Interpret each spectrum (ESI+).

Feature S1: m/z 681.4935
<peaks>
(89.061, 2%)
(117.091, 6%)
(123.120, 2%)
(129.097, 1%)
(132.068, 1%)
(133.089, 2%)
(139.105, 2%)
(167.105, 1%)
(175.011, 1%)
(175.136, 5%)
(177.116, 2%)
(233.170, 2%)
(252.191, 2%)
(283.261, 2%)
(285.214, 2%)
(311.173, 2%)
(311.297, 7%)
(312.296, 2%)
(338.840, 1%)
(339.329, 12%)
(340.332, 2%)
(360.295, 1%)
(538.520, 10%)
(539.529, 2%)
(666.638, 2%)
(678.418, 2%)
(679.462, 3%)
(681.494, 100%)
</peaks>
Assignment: Small ions: 89.061 C4H9O2+. Formula: undetermined. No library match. Observed at 479 s.

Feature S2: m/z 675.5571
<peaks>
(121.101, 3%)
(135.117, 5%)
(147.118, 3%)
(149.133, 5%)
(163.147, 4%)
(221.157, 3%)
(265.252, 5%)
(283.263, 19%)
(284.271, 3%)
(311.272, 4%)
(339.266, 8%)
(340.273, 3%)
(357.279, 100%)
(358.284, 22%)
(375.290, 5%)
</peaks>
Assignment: Ion C42H75O6+, likely [M+H]+ of C42H74O6; structure open. Class: Steroids and steroid derivatives. (p = 0.89). Observed at 482 s.
Annotated peaks: 135.117 = C10H15+ | 149.133 = C11H17+ | 265.252 = C18H33O+ | 283.263 = C18H35O2+ | 311.272 = C23H35+ | 357.279 = C24H37O2+ | 375.290 = C24H39O3+
Candidates for C42H74O6 [M+H]+, with the chance of each: CCCCCCC(O)CCCCCCCCCCC(=O)OC1CCC2(C)C(CCC3C2CC(O)C2(C)C(C(C)CCC(=O)O)CCC32)C1 (in silico), p=0.08 | CCCCCCC(O)CCCCCCCCCCC(=O)OC1CCC2(C)C(C1)CC(O)C1C2CCC2(C)C(C(C)CCC(=O)O)CCC12 (in silico), p=0.06 | not listed, p=0.86

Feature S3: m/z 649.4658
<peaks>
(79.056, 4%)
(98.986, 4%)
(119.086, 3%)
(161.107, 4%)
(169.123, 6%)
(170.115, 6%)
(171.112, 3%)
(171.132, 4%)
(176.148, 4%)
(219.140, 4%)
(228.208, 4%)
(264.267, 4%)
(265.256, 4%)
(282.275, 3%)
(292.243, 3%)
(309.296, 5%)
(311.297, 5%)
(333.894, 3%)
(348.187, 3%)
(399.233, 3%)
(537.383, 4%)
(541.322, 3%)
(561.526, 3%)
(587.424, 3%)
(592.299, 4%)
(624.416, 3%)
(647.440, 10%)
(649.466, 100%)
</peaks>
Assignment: Small ions: 169.123 C10H17O2+, 119.086 C9H11+. Formula: undetermined. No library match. Observed at 484 s.

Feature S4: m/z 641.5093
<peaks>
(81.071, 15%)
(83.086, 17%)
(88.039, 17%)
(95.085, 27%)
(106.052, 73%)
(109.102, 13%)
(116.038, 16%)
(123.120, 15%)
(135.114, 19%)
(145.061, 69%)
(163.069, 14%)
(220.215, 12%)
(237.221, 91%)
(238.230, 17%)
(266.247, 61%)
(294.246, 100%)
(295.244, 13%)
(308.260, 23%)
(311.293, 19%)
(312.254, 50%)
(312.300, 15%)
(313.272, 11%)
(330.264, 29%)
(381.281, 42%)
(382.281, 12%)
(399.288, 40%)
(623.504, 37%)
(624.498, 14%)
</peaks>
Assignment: Composition C36H69N2O7+; not identified further. Class: Carboxylic acids and derivatives. (p = 1.00). Observed at 495 s.
Annotated peaks: 83.086 = C6H11+ | 88.039 = C3H6NO2+ | 106.052 = C6H6N2+• | 109.102 = C8H13+ | 116.038 = C7H4N2+• | 145.061 = C5H9N2O3+ | 237.221 = C16H29O+ | 266.247 = C17H32NO+ | 295.244 = C22H31+ | 308.260 = C19H34NO2+ | 311.293 = C20H39O2+ | 312.254 = C18H34NO3+ | 330.264 = C18H36NO4+ | 382.281 = C18H40NO7+ | 399.288 = C21H39N2O5+ | 623.504 = C36H67N2O6+ (H2O lost)

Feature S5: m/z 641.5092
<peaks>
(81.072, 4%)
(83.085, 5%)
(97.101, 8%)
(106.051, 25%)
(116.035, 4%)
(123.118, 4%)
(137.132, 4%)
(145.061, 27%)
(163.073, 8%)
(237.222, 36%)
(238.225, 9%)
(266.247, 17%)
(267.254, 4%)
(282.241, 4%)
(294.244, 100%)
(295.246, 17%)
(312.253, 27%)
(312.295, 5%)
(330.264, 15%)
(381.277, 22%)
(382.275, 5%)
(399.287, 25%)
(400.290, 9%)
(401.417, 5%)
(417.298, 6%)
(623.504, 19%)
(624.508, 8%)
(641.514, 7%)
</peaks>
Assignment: Ion C36H69N2O7+, likely [M+H]+ of C36H68N2O7; structure open. Class: Carboxylic acids and derivatives. (p = 0.99). Observed at 496 s.
Annotated peaks: 83.085 = C6H11+ | 97.101 = C7H13+ | 123.118 = C9H15+ | 137.132 = C10H17+ | 145.061 = C5H9N2O3+ | 237.222 = C16H29O+ | 266.247 = C17H32NO+ | 294.244 = C18H32NO2+ | 312.253 = C18H34NO3+ | 330.264 = C18H36NO4+ | 381.277 = C21H37N2O4+ | 399.287 = C21H39N2O5+ | 401.417 = C29H53+ | 417.298 = C21H41N2O6+ | 623.504 = C36H67N2O6+ (H2O lost) | 641.514 = precursor
Candidates for C36H68N2O7 [M+H]+, with the chance of each: Topostin D (D640), CCCCCCCCCCCCCC(CC(=O)NCC(=O)NC(CO)C(=O)O)OC(=O)CCCCCCCCCCCC(C)C, p=0.14 | CC(C)CCCCCCCCCCCC(=O)OC(CCCCCCCCCCC(C)C)CC(=O)NCC(=O)NC(CO)C(=O)O, p=0.14 | NAGlySer 15:0/16:0, CCCCCCCCCCCCCCC(=O)OC(CCCCCCCC)CCCCCCC(=O)NCC(=O)NC(CO)C(=O)O, p=0.04 | not listed, p=0.68

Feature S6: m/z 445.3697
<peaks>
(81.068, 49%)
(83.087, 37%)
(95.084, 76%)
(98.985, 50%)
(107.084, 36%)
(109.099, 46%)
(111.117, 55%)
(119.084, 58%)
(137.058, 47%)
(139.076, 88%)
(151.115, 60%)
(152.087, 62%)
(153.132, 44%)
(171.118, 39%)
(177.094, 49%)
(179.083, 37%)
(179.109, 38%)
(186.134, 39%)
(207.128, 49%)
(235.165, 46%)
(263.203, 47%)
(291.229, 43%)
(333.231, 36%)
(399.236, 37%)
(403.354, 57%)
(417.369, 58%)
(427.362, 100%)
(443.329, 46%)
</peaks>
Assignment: Ion formula probably C29H49O3+. This scan alone may not settle the call. Much of the strong signal is not assigned to this ion. Observed at 497 s.

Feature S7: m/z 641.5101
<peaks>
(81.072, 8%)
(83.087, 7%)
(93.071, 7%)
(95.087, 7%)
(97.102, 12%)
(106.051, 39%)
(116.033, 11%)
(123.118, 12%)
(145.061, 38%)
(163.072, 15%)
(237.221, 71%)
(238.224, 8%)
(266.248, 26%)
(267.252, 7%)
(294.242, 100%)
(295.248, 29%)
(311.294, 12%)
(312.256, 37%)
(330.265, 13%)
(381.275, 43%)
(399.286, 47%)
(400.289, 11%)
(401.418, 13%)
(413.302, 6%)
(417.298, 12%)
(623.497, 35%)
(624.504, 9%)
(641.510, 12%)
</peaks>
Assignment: Ion C36H69N2O7+, likely [M+H]+ of C36H68N2O7; structure open. Class: Carboxylic acids and derivatives. (p = 0.97). Observed at 497 s.
Annotated peaks: 83.087 = C6H11+ | 93.071 = C7H9+ | 97.102 = C7H13+ | 106.051 = C3H8NO3+ | 123.118 = C9H15+ | 145.061 = C5H9N2O3+ | 163.072 = C5H11N2O4+ | 237.221 = C16H29O+ | 266.248 = C17H32NO+ | 294.242 = C18H32NO2+ | 311.294 = C20H39O2+ | 330.265 = C18H36NO4+ | 381.275 = C21H37N2O4+ | 399.286 = C21H39N2O5+ | 413.302 = C22H41N2O5+ | 417.298 = C21H41N2O6+ | 623.497 = C36H67N2O6+ (H2O lost) | 641.510 = precursor
Candidates for C36H68N2O7 [M+H]+, with the chance of each: Topostin D (D640), CCCCCCCCCCCCCC(CC(=O)NCC(=O)NC(CO)C(=O)O)OC(=O)CCCCCCCCCCCC(C)C, p=0.14 | CC(C)CCCCCCCCCCCC(=O)OC(CCCCCCCCCCC(C)C)CC(=O)NCC(=O)NC(CO)C(=O)O, p=0.14 | NAGlySer 15:0/16:0, CCCCCCCCCCCCCCC(=O)OC(CCCCCCCC)CCCCCCC(=O)NCC(=O)NC(CO)C(=O)O, p=0.04 | not listed, p=0.68

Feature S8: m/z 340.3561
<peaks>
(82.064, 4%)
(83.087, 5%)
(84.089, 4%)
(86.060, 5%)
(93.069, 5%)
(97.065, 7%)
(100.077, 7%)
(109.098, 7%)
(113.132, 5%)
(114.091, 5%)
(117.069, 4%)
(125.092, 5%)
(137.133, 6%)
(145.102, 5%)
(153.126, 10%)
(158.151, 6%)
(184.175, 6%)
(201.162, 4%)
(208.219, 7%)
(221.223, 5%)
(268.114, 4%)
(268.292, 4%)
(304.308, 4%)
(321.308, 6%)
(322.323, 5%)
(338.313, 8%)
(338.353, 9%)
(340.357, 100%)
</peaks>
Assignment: Ion formula probably C22H46NO+. This scan alone may not settle the call. Observed at 499 s.

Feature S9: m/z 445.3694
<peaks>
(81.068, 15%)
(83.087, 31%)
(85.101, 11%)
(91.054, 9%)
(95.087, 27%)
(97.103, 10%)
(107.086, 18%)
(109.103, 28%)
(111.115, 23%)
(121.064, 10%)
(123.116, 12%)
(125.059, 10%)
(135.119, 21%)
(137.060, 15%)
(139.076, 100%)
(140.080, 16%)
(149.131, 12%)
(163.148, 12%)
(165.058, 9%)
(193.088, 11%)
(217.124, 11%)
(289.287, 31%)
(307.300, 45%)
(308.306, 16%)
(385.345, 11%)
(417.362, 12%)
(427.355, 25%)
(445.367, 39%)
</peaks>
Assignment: Ion C29H49O3+, likely [M+H]+ of C29H48O3; structure open. (p = 0.73). Observed at 500 s.
Annotated peaks: 83.087 = C6H11+ | 85.101 = C6H13+ | 91.054 = C7H7+ | 107.086 = C8H11+ | 121.064 = C8H9O+ | 123.116 = C9H15+ | 125.059 = C7H9O2+ | 137.060 = C8H9O2+ | 139.076 = C8H11O2+ | 163.148 = C12H19+ | 307.300 = C21H39O+ | 385.345 = C27H45O+ (C2H4O2 lost) | 427.355 = C29H47O2+ (H2O lost) | 445.367 = precursor

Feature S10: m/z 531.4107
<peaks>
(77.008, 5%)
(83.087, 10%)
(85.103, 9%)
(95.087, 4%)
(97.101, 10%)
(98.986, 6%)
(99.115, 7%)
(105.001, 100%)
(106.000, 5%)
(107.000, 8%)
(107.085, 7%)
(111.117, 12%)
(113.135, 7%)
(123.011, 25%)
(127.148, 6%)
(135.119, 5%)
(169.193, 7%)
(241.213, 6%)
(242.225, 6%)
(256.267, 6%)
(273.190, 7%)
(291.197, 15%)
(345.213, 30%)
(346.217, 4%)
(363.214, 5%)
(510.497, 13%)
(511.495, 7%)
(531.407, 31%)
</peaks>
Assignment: Likely CCCCCCCCCCCCOC(=O)CCSCCC(=O)OCCCCCCC(O)CCCCC or a close isomer (C30H58O5S, [M+H]+). Class: Carboxylic acids and derivatives. This scan alone may not settle the call. (p = 0.73). Observed at 500 s.
Annotated peaks: 97.101 = C7H13+ | 105.001 = C3H5O2S+ | 111.117 = C8H15+ | 123.011 = C3H7O3S+ | 127.148 = C9H19+ | 273.190 = C15H29O2S+ | 291.197 = C18H27O3+ | 531.407 = precursor

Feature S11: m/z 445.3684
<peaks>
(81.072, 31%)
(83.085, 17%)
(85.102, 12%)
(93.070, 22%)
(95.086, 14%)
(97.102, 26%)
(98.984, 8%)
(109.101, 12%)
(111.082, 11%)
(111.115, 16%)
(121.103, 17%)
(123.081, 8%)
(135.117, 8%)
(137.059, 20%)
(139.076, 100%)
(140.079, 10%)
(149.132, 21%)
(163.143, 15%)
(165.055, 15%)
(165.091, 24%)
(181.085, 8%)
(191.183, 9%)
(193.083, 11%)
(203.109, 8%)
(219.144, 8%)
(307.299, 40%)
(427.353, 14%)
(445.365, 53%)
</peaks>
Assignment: Ion formula probably C29H49O3+. (p = 0.81). Observed at 501 s.
Annotated peaks: 83.085 = C6H11+ | 85.102 = C6H13+ | 93.070 = C7H9+ | 95.086 = C7H11+ | 97.102 = C7H13+ | 109.101 = C8H13+ | 123.081 = C8H11O+ | 135.117 = C10H15+ | 137.059 = C8H9O2+ | 139.076 = C8H11O2+ | 149.132 = C11H17+ | 165.055 = C9H9O3+ | 165.091 = C10H13O2+ | 181.085 = C10H13O3+ | 307.299 = C21H39O+ | 445.365 = precursor

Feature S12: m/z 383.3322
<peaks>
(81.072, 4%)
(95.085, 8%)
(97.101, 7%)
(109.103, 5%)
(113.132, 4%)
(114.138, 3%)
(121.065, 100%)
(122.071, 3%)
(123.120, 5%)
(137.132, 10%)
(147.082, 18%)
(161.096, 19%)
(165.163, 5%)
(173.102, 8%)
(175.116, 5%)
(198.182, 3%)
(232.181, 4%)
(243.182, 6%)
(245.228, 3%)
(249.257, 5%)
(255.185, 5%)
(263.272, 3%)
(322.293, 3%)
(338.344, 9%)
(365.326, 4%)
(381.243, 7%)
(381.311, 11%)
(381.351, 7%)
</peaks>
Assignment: Tentative formulas, best first: C27H43O+ 0.61. If C27H43O+: fragment formulas: 249.257 C18H33+, 165.163 C12H21+, 161.096 C11H13O+, 137.132 C10H17+, 121.065 C8H9O+, 97.101 C7H13+, 95.085 C7H11+. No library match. Observed at 504 s.

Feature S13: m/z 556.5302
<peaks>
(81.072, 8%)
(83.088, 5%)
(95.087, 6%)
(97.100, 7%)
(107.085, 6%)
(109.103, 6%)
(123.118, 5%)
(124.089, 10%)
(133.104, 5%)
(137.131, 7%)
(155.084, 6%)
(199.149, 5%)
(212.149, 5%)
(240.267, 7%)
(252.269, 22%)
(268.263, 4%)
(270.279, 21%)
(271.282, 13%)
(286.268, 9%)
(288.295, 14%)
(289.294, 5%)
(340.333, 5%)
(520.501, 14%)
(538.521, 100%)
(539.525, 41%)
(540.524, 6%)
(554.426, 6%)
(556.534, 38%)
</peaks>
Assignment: Ion C34H70NO4+, likely [M+H]+ of C34H69NO4; structure open. Class: Sphingolipids. (p = 0.95). Observed at 507 s.
Annotated peaks: 107.085 = C8H11+ | 199.149 = C15H19+ | 252.269 = C17H34N+ | 268.263 = C17H34NO+ | 270.279 = C17H36NO+ | 538.521 = C34H68NO3+ (H2O lost) | 556.534 = precursor

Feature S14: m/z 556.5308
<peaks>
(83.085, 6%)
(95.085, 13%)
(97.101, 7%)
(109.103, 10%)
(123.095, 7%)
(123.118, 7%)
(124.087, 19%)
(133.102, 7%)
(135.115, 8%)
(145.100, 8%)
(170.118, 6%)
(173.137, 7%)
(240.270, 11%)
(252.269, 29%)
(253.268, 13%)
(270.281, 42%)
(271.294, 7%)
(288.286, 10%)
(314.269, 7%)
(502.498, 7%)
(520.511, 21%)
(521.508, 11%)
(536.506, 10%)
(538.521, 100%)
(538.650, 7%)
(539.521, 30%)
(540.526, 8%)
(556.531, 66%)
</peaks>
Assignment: Ion C34H70NO4+, likely [M+H]+ of C34H69NO4; structure open. Class: Sphingolipids. (p = 0.87). Observed at 507 s.
Annotated peaks: 83.085 = C6H11+ | 95.085 = C7H11+ | 97.101 = C7H13+ | 133.102 = C10H13+ | 145.100 = C11H13+ | 170.118 = C9H16NO2+ | 240.270 = C16H34N+ | 252.269 = C17H34N+ | 270.281 = C17H36NO+ | 314.269 = C18H36NO3+ | 502.498 = C34H64NO+ (3 H2O lost) | 520.511 = C34H66NO2+ (2 H2O lost) | 538.521 = C34H68NO3+ (H2O lost) | 556.531 = precursor

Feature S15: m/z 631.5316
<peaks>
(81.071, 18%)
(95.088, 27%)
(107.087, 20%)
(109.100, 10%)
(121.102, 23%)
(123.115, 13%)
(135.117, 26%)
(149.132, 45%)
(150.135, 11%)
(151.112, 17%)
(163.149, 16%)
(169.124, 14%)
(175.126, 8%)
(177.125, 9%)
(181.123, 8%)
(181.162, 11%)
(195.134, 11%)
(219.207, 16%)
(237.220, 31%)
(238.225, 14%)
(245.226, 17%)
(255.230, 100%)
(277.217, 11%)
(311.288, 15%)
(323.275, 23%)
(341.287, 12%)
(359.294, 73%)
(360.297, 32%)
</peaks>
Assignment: Ion formula probably C40H71O5+. (p = 0.80). Observed at 508 s.
Annotated peaks: 81.071 = C6H9+ | 107.087 = C8H11+ | 109.100 = C8H13+ | 121.102 = C9H13+ | 135.117 = C10H15+ | 149.132 = C11H17+ | 151.112 = C10H15O+ | 163.149 = C12H19+ | 181.123 = C11H17O2+ | 245.226 = C18H29+ | 277.217 = C18H29O2+ | 323.275 = C24H35+ | 341.287 = C24H37O+ | 359.294 = C24H39O2+

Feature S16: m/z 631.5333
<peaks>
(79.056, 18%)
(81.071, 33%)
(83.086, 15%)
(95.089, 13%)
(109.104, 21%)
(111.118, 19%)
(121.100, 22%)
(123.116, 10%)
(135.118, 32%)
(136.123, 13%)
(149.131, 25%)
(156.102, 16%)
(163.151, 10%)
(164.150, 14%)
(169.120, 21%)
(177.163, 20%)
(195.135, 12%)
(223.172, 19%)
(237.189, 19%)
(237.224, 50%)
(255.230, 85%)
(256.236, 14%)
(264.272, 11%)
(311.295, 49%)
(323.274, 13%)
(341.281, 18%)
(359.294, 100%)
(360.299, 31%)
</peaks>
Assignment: Ion formula probably C40H71O5+. This scan alone may not settle the call. Observed at 508 s.

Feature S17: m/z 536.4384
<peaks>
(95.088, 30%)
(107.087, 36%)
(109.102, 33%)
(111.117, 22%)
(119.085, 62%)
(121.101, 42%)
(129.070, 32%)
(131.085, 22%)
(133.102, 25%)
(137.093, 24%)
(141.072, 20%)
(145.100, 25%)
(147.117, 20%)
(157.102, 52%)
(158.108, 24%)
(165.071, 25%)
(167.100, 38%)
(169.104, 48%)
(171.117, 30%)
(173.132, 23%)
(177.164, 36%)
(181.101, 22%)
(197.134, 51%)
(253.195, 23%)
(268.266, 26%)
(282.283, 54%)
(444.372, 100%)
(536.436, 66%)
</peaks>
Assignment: Small ions: 173.132 C13H17+, 171.117 C13H15+, 157.102 C12H13+, 147.117 C11H15+, 133.102 C10H13+, 131.085 C10H11+, 129.070 C10H9+, 121.101 C9H13+, 119.085 C9H11+, 111.117 C8H15+, 109.102 C8H13+, 107.087 C8H11+. Formula: undetermined. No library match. Observed at 512 s.

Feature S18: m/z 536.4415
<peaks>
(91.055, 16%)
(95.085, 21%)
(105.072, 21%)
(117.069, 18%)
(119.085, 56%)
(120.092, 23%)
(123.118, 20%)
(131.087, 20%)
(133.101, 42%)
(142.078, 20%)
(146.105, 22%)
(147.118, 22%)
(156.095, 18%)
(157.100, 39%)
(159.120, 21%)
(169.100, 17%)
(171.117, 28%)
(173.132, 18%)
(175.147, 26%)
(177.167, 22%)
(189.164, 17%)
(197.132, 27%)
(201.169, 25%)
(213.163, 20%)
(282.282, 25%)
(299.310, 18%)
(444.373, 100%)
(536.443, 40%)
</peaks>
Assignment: Small ions: 171.117 C13H15+, 147.118 C11H15+, 133.101 C10H13+, 131.087 C10H11+, 119.085 C9H11+, 117.069 C9H9+, 95.085 C7H11+, 91.055 C7H7+. Formula: undetermined. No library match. Observed at 514 s.

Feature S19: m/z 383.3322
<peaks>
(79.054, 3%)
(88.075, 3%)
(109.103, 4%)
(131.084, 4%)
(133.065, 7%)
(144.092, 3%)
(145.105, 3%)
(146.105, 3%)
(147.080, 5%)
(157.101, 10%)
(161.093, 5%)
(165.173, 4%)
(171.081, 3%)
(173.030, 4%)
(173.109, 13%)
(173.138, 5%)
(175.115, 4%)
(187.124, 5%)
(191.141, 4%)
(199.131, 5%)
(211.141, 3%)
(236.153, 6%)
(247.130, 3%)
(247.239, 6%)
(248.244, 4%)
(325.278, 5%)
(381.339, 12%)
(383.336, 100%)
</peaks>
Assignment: Small ions: 157.101 C12H13+, 79.054 C6H7+. Formula: undetermined. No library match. Observed at 515 s.

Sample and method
Species: Homo sapiens
Acquired on: maXis
Material: feces (swab extract)
Method: RP C18 LC-MS/MS positive, maXis qTOF
Extract: 90% ethanol
Title: AMG 500 antibiotics 09222016
MassIVE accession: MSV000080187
